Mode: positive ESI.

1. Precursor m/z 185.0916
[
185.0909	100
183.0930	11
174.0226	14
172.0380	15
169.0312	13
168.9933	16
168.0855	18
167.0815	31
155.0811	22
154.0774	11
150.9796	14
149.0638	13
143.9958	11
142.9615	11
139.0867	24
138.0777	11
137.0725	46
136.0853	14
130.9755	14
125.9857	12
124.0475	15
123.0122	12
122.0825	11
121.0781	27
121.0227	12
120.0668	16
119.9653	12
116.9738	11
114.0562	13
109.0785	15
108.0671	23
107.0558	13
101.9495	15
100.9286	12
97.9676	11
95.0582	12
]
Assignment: Composition C8H13N2O3+; not identified further. A better scan would help confirm this. Observed at 0.4 min.

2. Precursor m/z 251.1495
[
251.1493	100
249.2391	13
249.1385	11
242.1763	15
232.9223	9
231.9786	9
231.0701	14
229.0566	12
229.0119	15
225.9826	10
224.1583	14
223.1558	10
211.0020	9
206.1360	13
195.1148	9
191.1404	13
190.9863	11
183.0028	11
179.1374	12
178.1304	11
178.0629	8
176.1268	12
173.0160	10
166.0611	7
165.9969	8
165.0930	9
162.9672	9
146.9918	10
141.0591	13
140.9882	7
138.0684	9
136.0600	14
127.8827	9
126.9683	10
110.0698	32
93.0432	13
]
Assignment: Ion formula probably C12H19N4O2+. A better scan would help confirm this. Observed at 0.5 min.

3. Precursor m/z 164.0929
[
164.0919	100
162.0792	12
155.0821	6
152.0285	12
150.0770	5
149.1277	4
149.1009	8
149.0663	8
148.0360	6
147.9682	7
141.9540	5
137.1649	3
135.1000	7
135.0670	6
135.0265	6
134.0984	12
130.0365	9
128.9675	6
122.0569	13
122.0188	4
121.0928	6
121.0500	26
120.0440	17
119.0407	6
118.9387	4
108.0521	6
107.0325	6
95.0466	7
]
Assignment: [M+H]+ of C7H9N5; best candidate, uncertain: 6-dimethylaminopurine, CN(C)c1ncnc2nc[nH]c12. Observed at 0.5 min.

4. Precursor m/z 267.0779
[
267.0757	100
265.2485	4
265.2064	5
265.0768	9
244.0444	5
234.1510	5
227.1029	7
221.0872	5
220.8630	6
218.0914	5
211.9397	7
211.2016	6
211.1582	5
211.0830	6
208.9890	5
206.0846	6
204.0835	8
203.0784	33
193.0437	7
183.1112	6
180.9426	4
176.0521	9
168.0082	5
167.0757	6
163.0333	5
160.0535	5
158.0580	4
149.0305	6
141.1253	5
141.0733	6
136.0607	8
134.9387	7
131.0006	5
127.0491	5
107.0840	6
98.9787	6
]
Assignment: Ion formula probably C10H16N2NaO3S+. A better scan would help confirm this. Observed at 0.6 min.
Chance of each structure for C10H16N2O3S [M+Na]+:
- Cyclo(L-Pro-OMet), C[S+]([O-])CCC1NC(=O)C2CCCN2C1=O 0.26
- none of these 0.74
Peak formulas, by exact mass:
- 267.0757 C10H16N2NaO3S+ precursor
- 221.0872 C9H14N2NaO3+ loss of CH2S
- 203.0784 C9H12N2NaO2+ loss of CH4OS
- 193.0437 C9H9N2OS+ loss of CH7NaO2
- 168.0082 C5H7NNaO2S+ loss of C5H9NO
- 163.0333 C8H7N2S+ loss of C2H9NaO3
- 149.0305 C5H6N2NaO2+ loss of C5H10OS
- 141.0733 C8H13S+ loss of C2H3N2NaO3

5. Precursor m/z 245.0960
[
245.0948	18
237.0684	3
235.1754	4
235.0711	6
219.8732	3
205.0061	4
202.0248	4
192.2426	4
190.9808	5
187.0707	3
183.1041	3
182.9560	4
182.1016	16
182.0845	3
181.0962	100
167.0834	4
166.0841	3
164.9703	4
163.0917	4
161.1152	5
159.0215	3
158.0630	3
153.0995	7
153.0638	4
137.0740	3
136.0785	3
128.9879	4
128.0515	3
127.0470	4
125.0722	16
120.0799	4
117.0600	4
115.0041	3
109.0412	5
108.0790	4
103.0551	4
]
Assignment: Ion formula probably C13H13N2O3+. A better scan would help confirm this. Observed at 0.6 min.

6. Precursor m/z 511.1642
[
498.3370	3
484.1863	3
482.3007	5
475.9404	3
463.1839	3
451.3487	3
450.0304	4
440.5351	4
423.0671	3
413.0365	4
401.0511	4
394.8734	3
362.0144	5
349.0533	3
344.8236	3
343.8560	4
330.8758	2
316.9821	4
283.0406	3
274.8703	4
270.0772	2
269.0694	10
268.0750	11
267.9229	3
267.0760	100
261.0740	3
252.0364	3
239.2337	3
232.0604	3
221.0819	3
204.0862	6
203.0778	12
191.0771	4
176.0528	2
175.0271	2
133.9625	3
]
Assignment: Ion formula probably C20H32N4NaO6S2+. Likely class: Carboxylic acids and derivatives. Observed at 0.6 min.

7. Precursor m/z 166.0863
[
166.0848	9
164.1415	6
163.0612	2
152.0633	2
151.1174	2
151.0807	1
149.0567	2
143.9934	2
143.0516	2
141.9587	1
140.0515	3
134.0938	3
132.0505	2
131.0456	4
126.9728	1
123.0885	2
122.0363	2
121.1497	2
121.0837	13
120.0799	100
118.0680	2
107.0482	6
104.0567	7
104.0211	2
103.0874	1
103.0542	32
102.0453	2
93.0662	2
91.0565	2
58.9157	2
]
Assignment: Ion C9H12NO2+, likely [M+H]+ of C9H11NO2; structure open. A better scan would help confirm this. Observed at 0.6 min.
Chance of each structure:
- Phenylalanine, NC(Cc1ccccc1)C(=O)O as [M+H]+ 0.09
- Cinnamic acid, O=C(O)C=Cc1ccccc1 as [M+NH4]+ 0.05
- none of these 0.86
Peak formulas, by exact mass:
- 166.0848 C9H12NO2+ precursor
- 120.0799 C8H10N+ loss of CH2O2
- 107.0482 C7H7O+ loss of C2H5NO
- 103.0542 C8H7+ loss of CH5NO2

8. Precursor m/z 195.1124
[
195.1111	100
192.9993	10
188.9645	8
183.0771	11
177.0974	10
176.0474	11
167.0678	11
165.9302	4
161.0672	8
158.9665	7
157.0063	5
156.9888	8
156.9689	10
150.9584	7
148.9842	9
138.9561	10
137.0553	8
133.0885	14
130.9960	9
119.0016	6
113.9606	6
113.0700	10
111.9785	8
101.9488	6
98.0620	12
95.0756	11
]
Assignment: Ion formula probably C10H15N2O2+. A better scan would help confirm this. Observed at 1.0 min.

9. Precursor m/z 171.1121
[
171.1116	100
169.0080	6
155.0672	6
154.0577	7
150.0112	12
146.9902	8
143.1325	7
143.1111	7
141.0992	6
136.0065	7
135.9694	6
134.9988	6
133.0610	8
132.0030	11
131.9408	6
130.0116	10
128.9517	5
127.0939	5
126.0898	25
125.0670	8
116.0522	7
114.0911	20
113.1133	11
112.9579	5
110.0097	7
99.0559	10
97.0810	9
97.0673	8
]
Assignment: Composition C8H15N2O2+; not identified further. A better scan would help confirm this. Observed at 1.3 min.

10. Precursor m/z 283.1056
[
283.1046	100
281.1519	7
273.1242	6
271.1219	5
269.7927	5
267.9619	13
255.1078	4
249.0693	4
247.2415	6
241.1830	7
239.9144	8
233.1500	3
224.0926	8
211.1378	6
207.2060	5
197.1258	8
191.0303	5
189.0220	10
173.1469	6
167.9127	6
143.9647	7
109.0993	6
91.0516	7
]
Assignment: Ion formula probably C14H16N2NaO3+. This ion alone may not settle the call. Observed at 1.9 min.

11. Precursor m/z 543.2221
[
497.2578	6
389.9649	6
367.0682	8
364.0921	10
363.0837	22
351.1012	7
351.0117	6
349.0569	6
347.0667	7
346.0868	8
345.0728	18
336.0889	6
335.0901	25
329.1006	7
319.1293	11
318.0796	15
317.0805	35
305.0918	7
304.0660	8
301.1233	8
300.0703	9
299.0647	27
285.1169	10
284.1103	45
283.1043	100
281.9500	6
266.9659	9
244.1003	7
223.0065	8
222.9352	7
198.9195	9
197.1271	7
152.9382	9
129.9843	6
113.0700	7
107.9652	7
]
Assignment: Composition C28H32N4NaO6+; not identified further. A better scan would help confirm this. Observed at 1.9 min.
Peak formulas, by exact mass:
- 336.0889 C19H14NO5+
- 223.0065 C5H4N4NaO5+

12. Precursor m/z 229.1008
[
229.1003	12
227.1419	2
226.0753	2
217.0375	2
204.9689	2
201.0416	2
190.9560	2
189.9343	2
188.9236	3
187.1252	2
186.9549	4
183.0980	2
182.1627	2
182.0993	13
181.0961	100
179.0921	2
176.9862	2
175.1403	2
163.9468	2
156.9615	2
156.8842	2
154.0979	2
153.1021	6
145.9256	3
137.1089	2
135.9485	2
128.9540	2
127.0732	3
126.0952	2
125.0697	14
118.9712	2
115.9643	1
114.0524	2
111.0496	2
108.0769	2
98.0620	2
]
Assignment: Tentatively cyclo(methionylpropyl), CSCCC1NC(=O)C2CCCN2C1=O or a related isomer (C10H16N2O2S, [M+H]+). Observed at 2.6 min.
Chance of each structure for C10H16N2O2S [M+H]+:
- cyclo(methionylpropyl), CSCCC1NC(=O)C2CCCN2C1=O 0.56
- none of these 0.44
Peak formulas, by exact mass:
- 229.1003 C10H17N2O2S+ precursor
- 181.0961 C9H13N2O2+ loss of CH4S
- 153.1021 C8H13N2O+ loss of C2H4OS
- 125.0697 C6H9N2O+ loss of C4H8OS

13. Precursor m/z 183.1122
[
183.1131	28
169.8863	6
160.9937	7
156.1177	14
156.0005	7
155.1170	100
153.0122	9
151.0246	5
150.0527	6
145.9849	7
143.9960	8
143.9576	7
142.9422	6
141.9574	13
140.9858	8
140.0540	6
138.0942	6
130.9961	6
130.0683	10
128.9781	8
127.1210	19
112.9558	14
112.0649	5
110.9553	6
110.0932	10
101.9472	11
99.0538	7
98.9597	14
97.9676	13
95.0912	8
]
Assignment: Ion C9H15N2O2+, likely [M+H]+ of C9H14N2O2; structure open. A better scan would help confirm this. Observed at 2.9 min.
Peak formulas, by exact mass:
- 183.1131 C9H15N2O2+ precursor
- 155.1170 C8H15N2O+ loss of CO
- 127.1210 C7H15N2+ loss of C2O2
- 99.0538 C4H7N2O+ loss of C5H8O

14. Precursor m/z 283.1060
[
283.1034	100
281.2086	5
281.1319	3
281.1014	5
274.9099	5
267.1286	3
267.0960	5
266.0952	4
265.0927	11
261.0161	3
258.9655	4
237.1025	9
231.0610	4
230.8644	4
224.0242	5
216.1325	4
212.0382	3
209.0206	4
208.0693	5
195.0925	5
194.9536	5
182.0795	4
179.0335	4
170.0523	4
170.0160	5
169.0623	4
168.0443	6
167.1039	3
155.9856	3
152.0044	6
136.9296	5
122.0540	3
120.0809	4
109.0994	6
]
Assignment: Ion formula probably C16H15N2O3+. A better scan would help confirm this. Observed at 3.0 min.

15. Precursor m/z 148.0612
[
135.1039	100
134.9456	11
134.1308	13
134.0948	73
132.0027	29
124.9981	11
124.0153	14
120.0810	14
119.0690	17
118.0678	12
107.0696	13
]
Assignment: No confident formula. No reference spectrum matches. Observed at 3.1 min.

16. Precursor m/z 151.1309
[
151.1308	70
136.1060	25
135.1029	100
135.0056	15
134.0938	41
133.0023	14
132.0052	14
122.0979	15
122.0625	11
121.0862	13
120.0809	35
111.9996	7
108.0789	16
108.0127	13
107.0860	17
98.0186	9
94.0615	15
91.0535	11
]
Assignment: No confident formula. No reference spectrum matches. Observed at 3.3 min.

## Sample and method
Organism: Streptococcus oralis
Mass spectrometer: maXis
Material: biofilm extract
Data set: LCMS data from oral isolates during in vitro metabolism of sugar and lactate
